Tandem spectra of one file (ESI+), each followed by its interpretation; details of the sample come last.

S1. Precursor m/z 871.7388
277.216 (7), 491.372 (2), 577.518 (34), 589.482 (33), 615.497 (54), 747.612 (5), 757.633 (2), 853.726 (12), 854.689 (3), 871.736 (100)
Best ion formula, uncertain: C55H99O7+. Retention time: 8.7 min.
Fragment ions: 871.736: C55H99O7+ precursor; 853.726: C55H97O6+ loss of H2O; 747.612: C46H83O7+; 615.497: C39H67O5+; 589.482: C37H65O5+; 577.518: C37H69O4+; 277.216: C18H29O2+

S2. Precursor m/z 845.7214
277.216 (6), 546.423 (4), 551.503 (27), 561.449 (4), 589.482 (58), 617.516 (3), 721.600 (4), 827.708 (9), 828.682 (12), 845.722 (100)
Best ion formula, uncertain: C53H97O7+. Retention time: 8.7 min.
Fragment ions: 845.722: C53H97O7+ precursor; 721.600: C44H81O7+; 617.516: C39H69O5+; 589.482: C37H65O5+; 551.503: C35H67O4+; 277.216: C18H29O2+

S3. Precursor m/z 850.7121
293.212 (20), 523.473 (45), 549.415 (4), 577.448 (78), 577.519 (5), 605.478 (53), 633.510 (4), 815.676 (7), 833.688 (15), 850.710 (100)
Best ion formula, uncertain: C51H96NO8+. Retention time: 8.5 min.
Fragment ions: 850.710: C51H96NO8+ precursor; 833.688: C51H93O8+ loss of NH3; 815.676: C51H91O7+ loss of H2O + NH3; 633.510: C39H69O6+; 605.478: C37H65O6+; 577.519: C37H69O4+; 577.448: C35H61O6+; 549.415: C33H57O6+; 523.473: C33H63O4+; 293.212: C18H29O3+

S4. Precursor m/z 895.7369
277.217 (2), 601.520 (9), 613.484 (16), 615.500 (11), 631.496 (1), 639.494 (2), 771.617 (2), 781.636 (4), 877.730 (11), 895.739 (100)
Best ion formula, uncertain: C57H99O7+. Retention time: 8.5 min.
Fragment ions: 895.739: C57H99O7+ precursor; 877.730: C57H97O6+ loss of H2O; 781.636: C50H85O6+; 771.617: C48H83O7+; 631.496: C39H67O6+; 615.500: C39H67O5+; 613.484: C39H65O5+; 601.520: C39H69O4+; 277.217: C18H29O2+

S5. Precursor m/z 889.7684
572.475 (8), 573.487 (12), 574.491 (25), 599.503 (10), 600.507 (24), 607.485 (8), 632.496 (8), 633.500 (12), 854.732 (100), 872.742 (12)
Best ion formula, uncertain: C55H102NO7+. What was isolated is the M+1 isotope of that ion. Retention time: 8.8 min.

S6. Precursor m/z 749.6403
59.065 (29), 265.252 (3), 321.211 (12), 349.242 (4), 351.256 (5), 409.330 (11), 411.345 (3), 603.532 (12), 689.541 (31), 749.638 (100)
Ion formula C45H85N2O6+; adduct and structure open. Another ion of the same compound would help confirm this. Retention time: 8.8 min.

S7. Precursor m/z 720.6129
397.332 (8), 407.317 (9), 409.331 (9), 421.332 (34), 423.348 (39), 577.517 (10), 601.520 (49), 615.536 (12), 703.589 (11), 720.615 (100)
Best ion formula, uncertain: C44H82NO6+. Retention time: 8.8 min.
Fragment ions: 720.615: C44H82NO6+ precursor; 703.589: C44H79O6+ loss of NH3; 615.536: C40H71O4+; 601.520: C39H69O4+; 577.517: C37H69O4+; 423.348: C26H47O4+; 421.332: C26H45O4+; 409.331: C25H45O4+; 407.317: C25H43O4+; 397.332: C24H45O4+

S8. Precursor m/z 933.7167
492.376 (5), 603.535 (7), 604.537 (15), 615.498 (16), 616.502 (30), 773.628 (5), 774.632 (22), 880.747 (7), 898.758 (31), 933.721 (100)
Ion formula C57H98NaO8+; adduct and structure open. Class: Glycerolipids. Another ion of the same compound would help confirm this. Retention time: 8.7 min.

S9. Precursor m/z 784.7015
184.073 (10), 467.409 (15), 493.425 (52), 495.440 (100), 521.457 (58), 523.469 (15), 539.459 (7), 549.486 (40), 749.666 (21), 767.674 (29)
Best ion formula, uncertain: C47H94NO7+. Retention time: 8.5 min.

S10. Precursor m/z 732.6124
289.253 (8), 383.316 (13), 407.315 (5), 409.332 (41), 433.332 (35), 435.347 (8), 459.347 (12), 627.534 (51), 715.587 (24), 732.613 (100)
Best ion formula, uncertain: C45H82NO6+. Retention time: 8.7 min.
Fragment ions: 732.613: C45H82NO6+ precursor; 715.587: C45H79O6+ loss of NH3; 627.534: C41H71O4+; 459.347: C29H47O4+; 435.347: C27H47O4+; 433.332: C27H45O4+; 409.332: C25H45O4+; 407.315: C25H43O4+; 383.316: C23H43O4+; 289.253: C20H33O+

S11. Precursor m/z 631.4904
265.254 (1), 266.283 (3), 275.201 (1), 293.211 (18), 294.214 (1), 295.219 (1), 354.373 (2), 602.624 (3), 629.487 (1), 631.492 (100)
Tentative formulas, best first: C34H67N2O8+ (83% of fragment height). If right, neutral C34H66N2O8, [M+H]+. Under C34H67N2O8+: fragment formulas: 354.373 C23H48NO+, 295.219 C20H27N2+, 293.211 C18H29O3+, 275.201 C18H27O2+, 266.283 C18H36N+, 265.254 C18H33O+. Retention time: 8.7 min.

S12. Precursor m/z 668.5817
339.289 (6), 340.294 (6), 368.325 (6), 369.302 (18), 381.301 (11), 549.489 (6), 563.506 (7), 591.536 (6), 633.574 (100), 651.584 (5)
Ion formula C40H78NO6+; adduct and structure open. This scan alone may not settle the call. Retention time: 8.5 min.
Fragment ions: 633.574: C40H75NO4+•; 591.536: C38H71O4+ loss of C2H7NO2; 563.506: C36H67O4+; 549.489: C35H65O4+; 381.301: C23H41O4+; 369.302: C22H41O4+; 339.289: C21H39O3+

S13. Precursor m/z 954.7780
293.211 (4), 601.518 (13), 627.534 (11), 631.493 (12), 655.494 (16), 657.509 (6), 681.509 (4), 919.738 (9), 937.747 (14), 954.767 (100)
Best ion formula, uncertain: C59H104NO8+. Retention time: 8.8 min.
Fragment ions: 954.767: C59H104NO8+ precursor; 937.747: C59H101O8+ loss of NH3; 919.738: C59H99O7+ loss of H2O + NH3; 681.509: C43H69O6+; 657.509: C41H69O6+; 655.494: C41H67O6+; 631.493: C39H67O6+; 627.534: C41H71O4+; 601.518: C39H69O4+; 293.211: C18H29O3+

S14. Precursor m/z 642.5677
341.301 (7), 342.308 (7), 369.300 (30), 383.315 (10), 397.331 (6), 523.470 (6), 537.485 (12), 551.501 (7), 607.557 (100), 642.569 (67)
Best ion formula, uncertain: C38H76NO6+. Retention time: 8.5 min.
Fragment ions: 642.569: C38H76NO6+ precursor; 523.470: C33H63O4+; 397.331: C24H45O4+; 383.315: C23H43O4+; 369.300: C22H41O4+

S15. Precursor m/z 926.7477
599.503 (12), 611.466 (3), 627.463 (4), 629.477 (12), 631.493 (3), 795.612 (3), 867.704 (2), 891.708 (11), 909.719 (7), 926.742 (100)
Best ion formula, uncertain: C57H100NO8+. Retention time: 8.8 min.
Fragment ions: 926.742: C57H100NO8+ precursor; 909.719: C57H97O8+ loss of NH3; 891.708: C57H95O7+ loss of H2O + NH3; 795.612: C50H83O7+; 631.493: C39H67O6+; 629.477: C39H65O6+; 627.463: C39H63O6+; 611.466: C39H63O5+; 599.503: C39H67O4+

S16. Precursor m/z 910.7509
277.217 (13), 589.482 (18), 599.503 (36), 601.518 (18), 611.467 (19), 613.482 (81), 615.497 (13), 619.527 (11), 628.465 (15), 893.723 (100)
C57H100NO7+; most likely C57H96O7 as [M+NH4]+. No structure assigned. Class: Glycerolipids. Retention time: 8.9 min.
Fragment ions: 893.723: C57H97O7+ loss of NH3; 615.497: C39H67O5+; 613.482: C39H65O5+; 611.467: C39H63O5+; 601.518: C39H69O4+; 599.503: C39H67O4+; 589.482: C37H65O5+; 277.217: C18H29O2+

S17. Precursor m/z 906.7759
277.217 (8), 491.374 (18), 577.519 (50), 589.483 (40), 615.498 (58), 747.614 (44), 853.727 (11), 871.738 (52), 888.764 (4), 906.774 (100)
Ion formula C55H104NO8+; adduct and structure open. Class: Glycerolipids. Retention time: 8.7 min.
Fragment ions: 906.774: C55H104NO8+ precursor; 888.764: C55H102NO7+ loss of H2O; 871.738: C55H99O7+ loss of H2O + NH3; 853.727: C55H97O6+ loss of 2 H2O + NH3; 747.614: C46H83O7+; 589.483: C37H65O5+; 577.519: C37H69O4+; 491.374: C30H51O5+; 277.217: C18H29O2+

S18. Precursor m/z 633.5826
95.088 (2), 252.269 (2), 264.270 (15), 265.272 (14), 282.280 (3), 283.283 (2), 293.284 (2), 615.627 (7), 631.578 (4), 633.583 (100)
Not annotated. Retention time: 8.8 min.

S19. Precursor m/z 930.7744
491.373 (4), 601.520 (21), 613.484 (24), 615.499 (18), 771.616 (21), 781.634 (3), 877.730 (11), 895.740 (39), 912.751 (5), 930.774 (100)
C57H104NO8+; most likely C57H100O8 as [M+NH4]+. No structure assigned. Class: Glycerolipids. Retention time: 8.5 min.
Fragment ions: 930.774: C57H104NO8+ precursor; 895.740: C57H99O7+ loss of H2O + NH3; 877.730: C57H97O6+ loss of 2 H2O + NH3; 771.616: C48H83O7+; 615.499: C39H67O5+; 613.484: C39H65O5+; 601.520: C39H69O4+; 491.373: C30H51O5+

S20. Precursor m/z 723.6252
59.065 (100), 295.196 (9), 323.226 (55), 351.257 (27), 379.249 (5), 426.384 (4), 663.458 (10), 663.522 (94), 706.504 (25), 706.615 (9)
Ion formula C43H83N2O6+; adduct and structure open. Another ion of the same compound would help confirm this. Retention time: 8.8 min.

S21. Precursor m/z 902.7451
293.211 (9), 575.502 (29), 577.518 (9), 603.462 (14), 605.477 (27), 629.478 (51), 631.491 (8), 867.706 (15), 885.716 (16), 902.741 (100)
Best ion formula, uncertain: C55H100NO8+. Retention time: 8.7 min.
Fragment ions: 902.741: C55H100NO8+ precursor; 885.716: C55H97O8+ loss of NH3; 867.706: C55H95O7+ loss of H2O + NH3; 631.491: C39H67O6+; 629.478: C39H65O6+; 605.477: C37H65O6+; 603.462: C37H63O6+; 577.518: C37H69O4+; 575.502: C37H67O4+; 293.211: C18H29O3+

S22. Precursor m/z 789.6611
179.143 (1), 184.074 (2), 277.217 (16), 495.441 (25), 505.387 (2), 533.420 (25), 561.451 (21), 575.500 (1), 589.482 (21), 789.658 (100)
Best ion formula, uncertain: C49H89O7+. Another ion of the same compound would help confirm this. Retention time: 8.6 min.
Fragment ions: 789.658: C49H89O7+ precursor; 589.482: C37H65O5+; 561.451: C35H61O5+; 533.420: C33H57O5+; 495.441: C31H59O4+; 277.217: C18H29O2+; 179.143: C12H19O+

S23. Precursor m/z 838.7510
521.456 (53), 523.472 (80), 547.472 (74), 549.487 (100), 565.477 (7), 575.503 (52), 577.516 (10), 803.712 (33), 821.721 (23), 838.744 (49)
C51H100NO7+; most likely C51H96O7 as [M+NH4]+. No structure assigned. Class: Glycerolipids. Retention time: 9.0 min.
Fragment ions: 838.744: C51H100NO7+ precursor; 821.721: C51H97O7+ loss of NH3; 803.712: C51H95O6+ loss of H2O + NH3; 549.487: C35H65O4+; 523.472: C33H63O4+; 521.456: C33H61O4+

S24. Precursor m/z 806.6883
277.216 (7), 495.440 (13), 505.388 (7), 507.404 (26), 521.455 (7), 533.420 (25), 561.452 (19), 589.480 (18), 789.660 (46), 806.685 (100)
Best ion formula, uncertain: C49H92NO7+. Retention time: 8.6 min.
Fragment ions: 806.685: C49H92NO7+ precursor; 789.660: C49H89O7+ loss of NH3; 561.452: C35H61O5+; 533.420: C33H57O5+; 521.455: C33H61O4+; 507.404: C31H55O5+; 505.388: C31H53O5+; 495.440: C31H59O4+; 277.216: C18H29O2+

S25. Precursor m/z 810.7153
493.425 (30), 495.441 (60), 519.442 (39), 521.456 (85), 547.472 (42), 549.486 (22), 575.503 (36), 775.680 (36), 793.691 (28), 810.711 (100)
Precursor loses NH3 to 793.691, H2O + NH3 to 775.680. Retention time: 8.6 min.

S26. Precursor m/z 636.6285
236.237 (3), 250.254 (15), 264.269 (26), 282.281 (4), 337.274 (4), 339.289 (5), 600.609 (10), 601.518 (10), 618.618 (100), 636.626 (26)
A weak lead: Cer 41:1;O2, C41H81NO3, [M+H]+. Retention time: 8.7 min.
Fragment ions: 636.626: C41H82NO3+ precursor; 618.618: C41H80NO2+ loss of H2O; 600.609: C41H78NO+ loss of 2 H2O; 339.289: C21H39O3+; 337.274: C21H37O3+; 282.281: C18H36NO+; 264.269: C18H34N+; 250.254: C17H32N+

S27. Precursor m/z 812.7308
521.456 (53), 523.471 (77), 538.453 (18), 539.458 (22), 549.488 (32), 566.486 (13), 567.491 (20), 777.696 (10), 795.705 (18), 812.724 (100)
Precursor loses NH3 to 795.705, H2O + NH3 to 777.696. Retention time: 9.0 min.

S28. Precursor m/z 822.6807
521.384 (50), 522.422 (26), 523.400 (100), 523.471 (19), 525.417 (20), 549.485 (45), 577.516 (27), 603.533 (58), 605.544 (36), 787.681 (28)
C49H92NO8+; most likely C49H88O8 as [M+NH4]+. No structure assigned. Class: Glycerolipids. Retention time: 8.7 min.
Fragment ions: 603.533: C39H71O4+; 525.417: C31H57O6+; 523.471: C33H63O4+; 523.400: C31H55O6+; 521.384: C31H53O6+

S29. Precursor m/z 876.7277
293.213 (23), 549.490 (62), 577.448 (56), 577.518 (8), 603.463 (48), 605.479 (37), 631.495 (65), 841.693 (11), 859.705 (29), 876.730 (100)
Best ion formula, uncertain: C53H98NO8+. Retention time: 8.5 min.
Fragment ions: 876.730: C53H98NO8+ precursor; 859.705: C53H95O8+ loss of NH3; 841.693: C53H93O7+ loss of H2O + NH3; 631.495: C39H67O6+; 605.479: C37H65O6+; 603.463: C37H63O6+; 577.518: C37H69O4+; 577.448: C35H61O6+; 549.490: C35H65O4+; 293.213: C18H29O3+

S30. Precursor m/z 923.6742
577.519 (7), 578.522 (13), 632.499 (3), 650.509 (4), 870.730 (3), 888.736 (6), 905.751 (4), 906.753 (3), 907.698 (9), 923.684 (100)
Best ion formula, uncertain: C55H96KO8+. Retention time: 8.6 min.
Fragment ions: 923.684: C55H96KO8+ precursor; 650.509: C39H70O7+•; 578.522: C39H71K+•; 577.519: C37H69O4+

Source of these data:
Organism or sample type: Homo sapiens
Method: QTOF positive mode
Material: white subcutaneous adipose tissue
Data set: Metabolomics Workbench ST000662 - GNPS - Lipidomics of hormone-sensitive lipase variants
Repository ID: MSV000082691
